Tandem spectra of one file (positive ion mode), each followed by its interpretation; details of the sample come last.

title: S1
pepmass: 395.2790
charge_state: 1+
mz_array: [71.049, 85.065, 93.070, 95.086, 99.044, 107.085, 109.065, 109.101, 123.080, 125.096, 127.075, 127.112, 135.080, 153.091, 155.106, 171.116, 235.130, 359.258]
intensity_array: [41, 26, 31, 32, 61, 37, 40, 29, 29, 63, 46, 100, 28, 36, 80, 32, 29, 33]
ion: ["C4H7O+", "C5H9O+", "C7H9+", "C7H11+", "C5H7O2+", "C8H11+", "C7H9O+", "C8H13+", "C8H11O+", "C8H13O+", "C7H11O2+", "C8H15O+", "C9H11O+", "C9H13O2+", "C9H15O2+", "C13H15+", null, "C23H35O3+ (2 H2O lost)"]
Call: Likely formula C23H38O5 ([M+H]+, ion C23H39O5+). tR 4.7 min.

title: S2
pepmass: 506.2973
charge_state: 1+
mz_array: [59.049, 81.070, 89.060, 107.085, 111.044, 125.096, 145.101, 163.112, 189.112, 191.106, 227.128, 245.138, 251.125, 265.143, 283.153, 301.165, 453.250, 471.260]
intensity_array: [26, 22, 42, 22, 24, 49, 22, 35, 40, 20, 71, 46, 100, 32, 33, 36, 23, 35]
ion: ["C3H7O+", "C6H9+", "C4H9O2+", "C8H11+", "C6H7O2+", "C8H13O+", "C11H13+", "C11H15O+", "C9H17O4+", "C12H15O2+", "C12H19O4+", "C12H21O5+", null, "C15H21O4+", "C15H23O5+", "C15H25O6+", null, null]
Call: Best ion formula, uncertain: C24H44NO10+. This scan alone may not settle the call. tR 4.7 min.

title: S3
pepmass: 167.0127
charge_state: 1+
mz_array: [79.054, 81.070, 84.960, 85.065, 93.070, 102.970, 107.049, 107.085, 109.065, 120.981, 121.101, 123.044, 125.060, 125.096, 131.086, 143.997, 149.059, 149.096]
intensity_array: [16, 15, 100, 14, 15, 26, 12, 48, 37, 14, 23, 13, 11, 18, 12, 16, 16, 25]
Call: Likely inorganic or metal-containing ion. This scan alone may not settle the call. tR 4.6 min.

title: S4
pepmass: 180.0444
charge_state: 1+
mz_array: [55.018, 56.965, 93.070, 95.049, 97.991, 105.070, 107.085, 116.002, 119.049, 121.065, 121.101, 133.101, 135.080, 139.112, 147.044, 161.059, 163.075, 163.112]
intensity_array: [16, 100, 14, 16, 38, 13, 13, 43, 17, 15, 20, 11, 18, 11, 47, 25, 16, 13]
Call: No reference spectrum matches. No confident formula. Fragments with one fitting formula: 105.070 C8H9+, 55.018 C3H3O+. tR 4.1 min.

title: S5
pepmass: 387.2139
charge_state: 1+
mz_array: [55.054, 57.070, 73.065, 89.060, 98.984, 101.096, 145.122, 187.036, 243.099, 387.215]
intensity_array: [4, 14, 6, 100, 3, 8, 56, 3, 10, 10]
ion: ["C4H7+", "C4H9+", "C4H9O+", "C4H9O2+", null, "C6H13O+", "C8H17O2+", null, "C8H20O6P+ (C8H16O2 lost)", "C16H36O8P+ (precursor)"]
Call: Likely formula C16H35O8P ([M+H]+, ion C16H36O8P+). tR 4.5 min.
Ranked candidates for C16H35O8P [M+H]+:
bis[2-(2-butoxyethoxy)ethyl] hydrogen phosphate, CCCCOCCOCCOP(=O)(O)OCCOCCOCCCC: 0.34
something else: 0.66

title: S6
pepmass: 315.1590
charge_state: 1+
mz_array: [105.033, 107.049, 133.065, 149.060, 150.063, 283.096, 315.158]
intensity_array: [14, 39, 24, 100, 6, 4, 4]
ion: ["C7H5O+", "C7H7O+", "C9H9O+ (C10H14O3 lost)", "C9H9O2+ (C10H14O2 lost)", null, null, "C19H23O4+ (precursor)"]
Call: [M+H]+ of C19H22O4; probably Platyphyllonol, O=C(CCc1ccc(O)cc1)CC(O)CCc1ccc(O)cc1 or a near isomer. Likely class: Diarylheptanoids. tR 4.1 min.
Ranked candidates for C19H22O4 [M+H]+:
Platyphyllonol, O=C(CCc1ccc(O)cc1)CC(O)CCc1ccc(O)cc1: 0.18
something else: 0.82

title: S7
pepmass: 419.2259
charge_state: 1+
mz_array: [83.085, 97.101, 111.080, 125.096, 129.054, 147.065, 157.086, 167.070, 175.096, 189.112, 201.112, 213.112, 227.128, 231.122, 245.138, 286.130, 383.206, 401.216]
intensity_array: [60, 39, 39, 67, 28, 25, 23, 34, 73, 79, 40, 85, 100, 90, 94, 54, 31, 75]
ion: ["C6H11+", "C7H13+", "C7H11O+", "C8H13O+", "C6H9O3+", "C6H11O4+", "C8H13O3+", "C9H11O3+", "C8H15O4+", "C9H17O4+", "C10H17O4+", "C11H17O4+", "C12H19O4+ (C8H16O5 lost)", "C11H19O5+ (C9H16O4 lost)", "C12H21O5+ (C8H14O4 lost)", null, "C20H31O7+ (2 H2O lost)", "C20H33O8+ (H2O lost)"]
Call: Best ion formula, uncertain: C20H35O9+. tR 4.5 min.

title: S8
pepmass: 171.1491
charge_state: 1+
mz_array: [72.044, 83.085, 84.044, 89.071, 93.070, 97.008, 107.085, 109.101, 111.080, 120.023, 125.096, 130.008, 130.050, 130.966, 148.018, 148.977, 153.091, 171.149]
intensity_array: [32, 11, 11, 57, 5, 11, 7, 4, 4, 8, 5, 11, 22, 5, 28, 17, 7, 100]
ion: ["C3H6NO+ (C6H13N lost)", "C6H11+ (C3H8N2O lost)", "C4H6NO+ (C5H13N lost)", "C3H9N2O+ (C6H10 lost)", "C7H9+ (C2H10N2O lost)", null, "C8H11+ (CH8N2O lost)", "C8H13+ (CH6N2O lost)", "C7H11O+ (C2H8N2 lost)", null, "C8H13O+ (CH6N2 lost)", null, null, null, null, null, null, "C9H19N2O+ (precursor)"]
Call: Likely formula C9H18N2O ([M+H]+, ion C9H19N2O+). tR 4.2 min.
Ranked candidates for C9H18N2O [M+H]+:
3-Cyclohexyl-1,1-dimethylurea, CN(C)C(=O)NC1CCCCC1: 0.14
something else: 0.86

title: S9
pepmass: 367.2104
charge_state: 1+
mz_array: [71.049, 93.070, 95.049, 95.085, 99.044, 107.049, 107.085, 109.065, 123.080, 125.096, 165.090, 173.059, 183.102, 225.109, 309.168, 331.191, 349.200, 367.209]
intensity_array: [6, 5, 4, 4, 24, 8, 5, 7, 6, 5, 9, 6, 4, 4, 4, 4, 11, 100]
ion: ["C4H7O+", "C7H9+", "C6H7O+", "C7H11+", "C5H7O2+", "C7H7O+", "C8H11+", "C7H9O+", "C8H11O+", "C8H13O+", "C10H13O2+", "C11H9O2+ (C9H22O4 lost)", "C10H15O3+ (C10H16O3 lost)", null, null, "C20H27O4+ (2 H2O lost)", "C20H29O5+ (H2O lost)", "C20H31O6+ (precursor)"]
Call: Likely formula C20H30O6 ([M+H]+, ion C20H31O6+). This scan alone may not settle the call. tR 4.0 min.

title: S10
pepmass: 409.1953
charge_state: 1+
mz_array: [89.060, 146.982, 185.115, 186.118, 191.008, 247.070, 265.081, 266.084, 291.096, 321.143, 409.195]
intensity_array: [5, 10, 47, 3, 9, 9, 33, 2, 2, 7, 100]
ion: ["C4H9O2+", "C2H5NaO4P+", "C8H18NaO3+", null, "C4H9NaO5P+", "C8H17NaO5P+ (C8H18O3 lost)", "C8H19NaO6P+ (C8H16O2 lost)", null, null, "C12H27NaO6P+ (C4H8O2 lost)", "C16H35NaO8P+ (precursor)"]
Call: [M+Na]+ of C16H35O8P; best candidate, uncertain: bis[2-(2-butoxyethoxy)ethyl] hydrogen phosphate, CCCCOCCOCCOP(=O)(O)OCCOCCOCCCC. Likely class: Organic phosphoric acids and derivatives. tR 4.3 min.
Ranked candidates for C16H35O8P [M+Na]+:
bis[2-(2-butoxyethoxy)ethyl] hydrogen phosphate, CCCCOCCOCCOP(=O)(O)OCCOCCOCCCC: 0.69
something else: 0.31

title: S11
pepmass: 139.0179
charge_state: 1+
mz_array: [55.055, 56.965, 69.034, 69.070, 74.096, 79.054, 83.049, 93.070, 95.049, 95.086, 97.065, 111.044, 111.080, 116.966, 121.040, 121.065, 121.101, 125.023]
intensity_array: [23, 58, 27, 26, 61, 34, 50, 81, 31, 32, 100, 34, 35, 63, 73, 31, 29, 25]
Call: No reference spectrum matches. No confident formula. Fragments with one fitting formula: 55.055 C4H7+. tR 4.2 min.

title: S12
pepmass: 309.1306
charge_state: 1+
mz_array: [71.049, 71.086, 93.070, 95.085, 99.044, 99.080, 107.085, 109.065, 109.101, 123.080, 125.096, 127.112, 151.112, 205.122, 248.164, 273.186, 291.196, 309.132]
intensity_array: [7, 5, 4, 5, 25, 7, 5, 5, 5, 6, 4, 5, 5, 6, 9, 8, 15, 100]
ion: ["C4H7O+", "C5H11+", "C7H9+", "C7H11+", "C5H7O2+", "C6H11O+", "C8H11+", "C7H9O+", "C8H13+", "C8H11O+ (C6H11NaO5 lost)", "C8H13O+ (C6H9NaO5 lost)", "C8H15O+ (C6H7NaO5 lost)", "C10H15O+ (C4H7NaO5 lost)", "C13H17O2+ (CH5NaO4 lost)", null, null, null, "C14H22NaO6+ (precursor)"]
Call: [M+Na]+ of C14H22O6; best candidate, uncertain: C=C(C)C(=O)OCCOCCOCCOC(=O)C(=C)C. This ion alone may not settle the call. tR 4.7 min.

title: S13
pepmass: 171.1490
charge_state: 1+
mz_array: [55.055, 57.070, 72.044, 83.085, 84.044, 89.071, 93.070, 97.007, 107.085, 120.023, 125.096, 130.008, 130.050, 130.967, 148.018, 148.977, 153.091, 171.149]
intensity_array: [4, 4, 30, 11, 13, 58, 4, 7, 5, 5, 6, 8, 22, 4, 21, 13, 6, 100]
ion: ["C4H7+ (C5H12N2O lost)", "C4H9+ (C5H10N2O lost)", "C3H6NO+ (C6H13N lost)", "C6H11+ (C3H8N2O lost)", "C4H6NO+ (C5H13N lost)", "C3H9N2O+ (C6H10 lost)", "C7H9+ (C2H10N2O lost)", null, "C8H11+ (CH8N2O lost)", null, "C8H13O+ (CH6N2 lost)", null, null, null, null, null, null, "C9H19N2O+ (precursor)"]
Call: Likely formula C9H18N2O ([M+H]+, ion C9H19N2O+). tR 4.6 min.
Ranked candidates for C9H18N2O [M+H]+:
3-Cyclohexyl-1,1-dimethylurea, CN(C)C(=O)NC1CCCCC1: 0.14
something else: 0.86

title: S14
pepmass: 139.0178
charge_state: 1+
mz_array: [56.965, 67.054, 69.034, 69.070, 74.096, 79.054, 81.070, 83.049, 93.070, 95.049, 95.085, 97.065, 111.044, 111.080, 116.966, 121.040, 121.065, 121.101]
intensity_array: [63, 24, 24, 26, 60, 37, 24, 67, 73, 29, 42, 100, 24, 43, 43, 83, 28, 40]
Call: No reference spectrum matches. No confident formula. tR 4.5 min.

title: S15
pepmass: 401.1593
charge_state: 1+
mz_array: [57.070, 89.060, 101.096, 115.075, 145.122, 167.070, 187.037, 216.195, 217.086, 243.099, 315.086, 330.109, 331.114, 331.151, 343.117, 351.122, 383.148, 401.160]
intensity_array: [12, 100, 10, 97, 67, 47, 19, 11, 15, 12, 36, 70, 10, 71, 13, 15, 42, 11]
ion: ["C4H9+", "C4H9O2+", "C6H13O+", "C6H11O2+", "C8H17O2+", "C9H11O3+", null, null, "C13H13O3+ (C9H12O4 lost)", null, "C17H15O6+ (C5H10O lost)", "C18H18O6+•", null, null, "C19H19O6+ (C3H6O lost)", "C21H19O5+ (CH6O2 lost)", "C22H23O6+ (H2O lost)", "C22H25O7+ (precursor)"]
Call: Best ion formula, uncertain: C22H25O7+. tR 4.1 min.
Ranked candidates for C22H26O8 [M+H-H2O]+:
syringaresinol, COc1cc(C2OCC3C(c4cc(OC)c(O)c(OC)c4)OCC23)cc(OC)c1O: 0.25
something else: 0.75

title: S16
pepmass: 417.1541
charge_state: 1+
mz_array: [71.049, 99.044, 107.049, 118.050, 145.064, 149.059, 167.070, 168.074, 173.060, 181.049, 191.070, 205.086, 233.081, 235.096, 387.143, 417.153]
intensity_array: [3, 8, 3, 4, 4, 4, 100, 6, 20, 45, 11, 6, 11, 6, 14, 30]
ion: [null, "C5H7O2+", null, null, null, "C9H9O2+", "C9H11O3+", null, "C11H9O2+", "C9H9O4+", "C11H11O3+", "C12H13O3+", "C13H13O4+ (C9H12O4 lost)", "C13H15O4+ (C9H10O4 lost)", "C21H23O7+ (CH2O lost)", "C22H25O8+ (precursor)"]
Call: [M+H-H2O]+ of C22H26O9; best candidate, uncertain: Ciwujiatone, COc1cc(C(=O)C2COC(c3cc(OC)c(O)c(OC)c3)C2CO)cc(OC)c1O. Likely class: Furanoid lignans. tR 4.5 min.
Ranked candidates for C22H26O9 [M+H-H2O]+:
Ciwujiatone, COc1cc(C(=O)C2COC(c3cc(OC)c(O)c(OC)c3)C2CO)cc(OC)c1O: 0.57
COc1cc(C2OCC3C2COC3(O)c2cc(OC)c(O)c(OC)c2)cc(OC)c1O (in silico): 0.03
something else: 0.40

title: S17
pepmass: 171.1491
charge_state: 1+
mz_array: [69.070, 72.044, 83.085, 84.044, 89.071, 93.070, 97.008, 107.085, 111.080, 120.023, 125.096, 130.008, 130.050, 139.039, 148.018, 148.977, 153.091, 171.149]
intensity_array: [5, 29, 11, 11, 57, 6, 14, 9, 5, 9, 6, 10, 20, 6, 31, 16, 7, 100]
ion: ["C5H9+ (C4H10N2O lost)", "C3H6NO+ (C6H13N lost)", "C6H11+ (C3H8N2O lost)", "C4H6NO+ (C5H13N lost)", "C3H9N2O+ (C6H10 lost)", "C7H9+ (C2H10N2O lost)", null, "C8H11+ (CH8N2O lost)", "C7H11O+ (C2H8N2 lost)", null, "C8H13O+ (CH6N2 lost)", null, null, null, null, null, null, "C9H19N2O+ (precursor)"]
Call: Likely formula C9H18N2O ([M+H]+, ion C9H19N2O+). tR 4.0 min.
Ranked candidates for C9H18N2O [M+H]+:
3-Cyclohexyl-1,1-dimethylurea, CN(C)C(=O)NC1CCCCC1: 0.13
something else: 0.87

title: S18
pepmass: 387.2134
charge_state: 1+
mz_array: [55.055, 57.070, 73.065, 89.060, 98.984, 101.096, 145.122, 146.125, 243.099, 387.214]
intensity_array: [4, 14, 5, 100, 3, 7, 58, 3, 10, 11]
ion: ["C4H7+", "C4H9+", "C4H9O+", "C4H9O2+", null, "C6H13O+", "C8H17O2+", null, "C8H20O6P+ (C8H16O2 lost)", "C16H36O8P+ (precursor)"]
Call: [M+H]+ of C16H35O8P; best candidate, uncertain: bis[2-(2-butoxyethoxy)ethyl] hydrogen phosphate, CCCCOCCOCCOP(=O)(O)OCCOCCOCCCC. tR 4.3 min.
Ranked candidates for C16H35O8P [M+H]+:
bis[2-(2-butoxyethoxy)ethyl] hydrogen phosphate, CCCCOCCOCCOP(=O)(O)OCCOCCOCCCC: 0.69
something else: 0.31

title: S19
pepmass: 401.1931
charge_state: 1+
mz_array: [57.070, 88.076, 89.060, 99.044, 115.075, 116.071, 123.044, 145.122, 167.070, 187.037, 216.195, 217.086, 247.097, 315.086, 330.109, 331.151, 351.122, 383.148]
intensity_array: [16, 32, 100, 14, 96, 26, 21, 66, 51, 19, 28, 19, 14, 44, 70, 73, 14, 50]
ion: ["C4H9+", null, null, "C5H7O2+", "C6H11O2+", null, "C7H7O2+", "C8H17O2+", "C9H11O3+", "C9H8NaO3+", null, "C13H13O3+ (C8H17NaO3 lost)", "C14H15O4+ (C7H15NaO2 lost)", null, null, "C17H24NaO5+ (C4H6O lost)", null, null]
Call: Best ion formula, uncertain: C21H30NaO6+. tR 4.1 min.

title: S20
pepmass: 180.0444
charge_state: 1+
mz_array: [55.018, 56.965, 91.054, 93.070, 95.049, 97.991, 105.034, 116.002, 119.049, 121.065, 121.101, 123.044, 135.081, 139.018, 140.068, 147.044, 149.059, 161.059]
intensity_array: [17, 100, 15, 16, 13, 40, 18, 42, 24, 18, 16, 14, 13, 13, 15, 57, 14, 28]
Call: Probably not a sample metabolite as such: calcium adduct ion, CaC6H10N3O+. This scan alone may not settle the call. tR 4.6 min.

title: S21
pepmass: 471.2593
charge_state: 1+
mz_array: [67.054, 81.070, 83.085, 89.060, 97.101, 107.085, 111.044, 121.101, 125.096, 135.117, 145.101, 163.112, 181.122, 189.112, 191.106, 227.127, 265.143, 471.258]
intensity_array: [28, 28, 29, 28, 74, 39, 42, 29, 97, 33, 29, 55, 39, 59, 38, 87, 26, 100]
ion: ["C5H7+", "C6H9+", "C6H11+", "C4H9O2+", "C7H13+", "C8H11+", "C6H7O2+", "C9H13+", "C8H13O+", "C10H15+", "C11H13+", "C11H15O+", "C11H17O2+", "C9H17O4+", "C12H15O2+", "C12H19O4+", "C15H21O4+", "C24H39O9+ (precursor)"]
Call: Best ion formula, uncertain: C24H39O9+. tR 4.7 min.

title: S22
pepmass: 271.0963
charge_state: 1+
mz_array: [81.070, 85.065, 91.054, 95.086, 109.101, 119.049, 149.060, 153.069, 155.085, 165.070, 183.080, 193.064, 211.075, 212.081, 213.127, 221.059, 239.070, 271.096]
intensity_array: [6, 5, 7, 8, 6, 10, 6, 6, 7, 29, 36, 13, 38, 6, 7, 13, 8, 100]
ion: ["C6H9+ (C10H6O4 lost)", "C5H9O+ (C11H6O3 lost)", "C7H7+ (C9H8O4 lost)", null, null, "C8H7O+ (C8H8O3 lost)", "C9H9O2+ (C7H6O2 lost)", "C12H9+ (C4H6O4 lost)", "C12H11+ (C4H4O4 lost)", "C13H9+ (C3H6O4 lost)", "C13H11O+ (C3H4O3 lost)", "C14H9O+ (C2H6O3 lost)", "C14H11O2+ (C2H4O2 lost)", null, null, "C15H9O2+ (CH6O2 lost)", "C15H11O3+ (CH4O lost)", "C16H15O4+ (precursor)"]
Call: [M+H]+ of C16H14O4; a weak lead is COc1cc(C=Cc2ccc(O)c(C=O)c2)ccc1O or something close to it. Likely class: Stilbenes. tR 4.7 min.
Ranked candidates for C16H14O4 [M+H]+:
COc1cc(C=Cc2ccc(O)c(C=O)c2)ccc1O: 0.12
COc1cc(C=Cc2ccc(O)cc2)cc(C=O)c1O (in silico): 0.05
something else: 0.83

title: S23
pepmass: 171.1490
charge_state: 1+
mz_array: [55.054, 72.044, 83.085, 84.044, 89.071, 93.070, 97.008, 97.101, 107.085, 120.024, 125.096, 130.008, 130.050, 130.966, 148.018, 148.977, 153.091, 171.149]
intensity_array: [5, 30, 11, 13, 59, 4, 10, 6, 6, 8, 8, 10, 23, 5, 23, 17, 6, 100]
ion: ["C4H7+ (C5H12N2O lost)", "C3H6NO+ (C6H13N lost)", "C6H11+ (C3H8N2O lost)", "C4H6NO+ (C5H13N lost)", "C3H9N2O+ (C6H10 lost)", "C7H9+ (C2H10N2O lost)", null, "C7H13+ (C2H6N2O lost)", "C8H11+ (CH8N2O lost)", null, "C8H13O+ (CH6N2 lost)", null, null, null, null, null, null, "C9H19N2O+ (precursor)"]
Call: Likely formula C9H18N2O ([M+H]+, ion C9H19N2O+). tR 4.4 min.
Ranked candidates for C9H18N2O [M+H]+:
3-Cyclohexyl-1,1-dimethylurea, CN(C)C(=O)NC1CCCCC1: 0.14
something else: 0.86

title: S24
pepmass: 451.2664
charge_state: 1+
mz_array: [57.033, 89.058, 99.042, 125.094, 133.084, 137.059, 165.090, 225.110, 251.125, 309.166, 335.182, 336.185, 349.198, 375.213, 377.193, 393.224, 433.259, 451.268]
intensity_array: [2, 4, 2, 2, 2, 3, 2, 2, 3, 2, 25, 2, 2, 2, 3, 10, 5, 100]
ion: ["C3H5O+", null, "C3H8NaO2+", "C6H14NaO+", null, "C8H9O2+", "C10H13O2+", "C10H18NaO4+", "C12H20NaO4+", "C15H26NaO5+ (C8H14O2 lost)", "C17H28NaO5+ (C6H12O2 lost)", null, "C18H30NaO5+ (C5H10O2 lost)", "C20H32NaO5+ (C3H8O2 lost)", "C19H30NaO6+ (C4H10O lost)", "C20H34NaO6+ (C3H6O lost)", null, "C23H40NaO7+ (precursor)"]
Call: Best ion formula, uncertain: C23H40NaO7+. This scan alone may not settle the call. tR 4.5 min.

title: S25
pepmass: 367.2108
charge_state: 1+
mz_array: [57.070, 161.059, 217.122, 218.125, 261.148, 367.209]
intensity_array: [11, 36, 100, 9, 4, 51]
ion: ["C4H9+", "C10H9O2+", "C14H17O2+ (C6H14O4 lost)", null, "C16H21O3+ (C4H10O3 lost)", "C20H31O6+ (precursor)"]
Call: The ion is C20H31O6+. This scan alone may not settle the call. tR 4.4 min.

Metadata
Source given for the study: built environment
Acquired on: Q Exactive
Run details: method: C18 positive ESI Q Exactive Plus; setting: office building; material: vinyl surface swab; surface location: floor_addIfOfficeOrLab; extract: 50% ethanol
Data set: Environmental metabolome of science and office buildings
